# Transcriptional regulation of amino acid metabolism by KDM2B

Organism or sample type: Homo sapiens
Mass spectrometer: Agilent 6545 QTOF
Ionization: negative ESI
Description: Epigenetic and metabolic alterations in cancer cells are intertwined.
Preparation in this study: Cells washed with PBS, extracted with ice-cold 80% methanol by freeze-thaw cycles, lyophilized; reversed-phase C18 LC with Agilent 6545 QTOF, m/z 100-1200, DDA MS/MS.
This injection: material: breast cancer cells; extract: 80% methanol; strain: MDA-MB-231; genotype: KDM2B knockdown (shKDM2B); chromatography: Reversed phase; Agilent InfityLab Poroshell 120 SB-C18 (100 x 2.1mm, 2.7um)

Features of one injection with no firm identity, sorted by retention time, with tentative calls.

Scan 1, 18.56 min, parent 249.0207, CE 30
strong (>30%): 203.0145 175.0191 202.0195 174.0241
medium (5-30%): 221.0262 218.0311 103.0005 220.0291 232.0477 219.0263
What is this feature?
Mass differences fit CH2O2 to 203.0145, C2H2O3 to 175.0191.

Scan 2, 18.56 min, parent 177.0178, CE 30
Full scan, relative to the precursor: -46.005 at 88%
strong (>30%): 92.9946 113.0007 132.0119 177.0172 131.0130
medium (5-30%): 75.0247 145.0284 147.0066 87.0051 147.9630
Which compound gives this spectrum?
Mass differences fit CH2O to 147.0066, CH2O2 + H2O to 113.0007.

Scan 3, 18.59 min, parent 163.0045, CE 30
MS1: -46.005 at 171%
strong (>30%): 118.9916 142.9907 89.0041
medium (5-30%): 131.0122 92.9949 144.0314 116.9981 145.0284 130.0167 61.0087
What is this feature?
Mass differences fit CH2O2 to 116.9981, C2H2O3 to 89.0041.

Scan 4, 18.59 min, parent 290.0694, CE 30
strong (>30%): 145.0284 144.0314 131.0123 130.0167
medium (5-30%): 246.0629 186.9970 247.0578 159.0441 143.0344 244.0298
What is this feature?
Ranked ion formulas (unconfirmed): C14H13ClN3O2- 0.33.

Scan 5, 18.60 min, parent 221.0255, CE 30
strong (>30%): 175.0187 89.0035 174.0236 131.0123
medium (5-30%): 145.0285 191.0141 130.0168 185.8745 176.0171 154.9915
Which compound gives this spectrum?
Mass differences fit CH2O to 191.0141, CH2O2 to 175.0187.

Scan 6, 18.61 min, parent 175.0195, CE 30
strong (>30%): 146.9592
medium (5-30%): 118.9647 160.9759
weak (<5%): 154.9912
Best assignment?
Likely inorganic or metal-containing ion. Confidence 0.80.

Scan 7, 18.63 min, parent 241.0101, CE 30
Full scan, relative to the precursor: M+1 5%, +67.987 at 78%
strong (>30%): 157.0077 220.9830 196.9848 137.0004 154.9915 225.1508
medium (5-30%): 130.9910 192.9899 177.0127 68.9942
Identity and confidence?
Tentative composition C6H4F7O2-.

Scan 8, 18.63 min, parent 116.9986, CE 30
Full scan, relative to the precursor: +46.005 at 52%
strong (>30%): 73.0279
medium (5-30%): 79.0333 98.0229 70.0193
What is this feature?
Likely inorganic or metal-containing ion. This scan alone may not settle the call. Confidence 0.78.
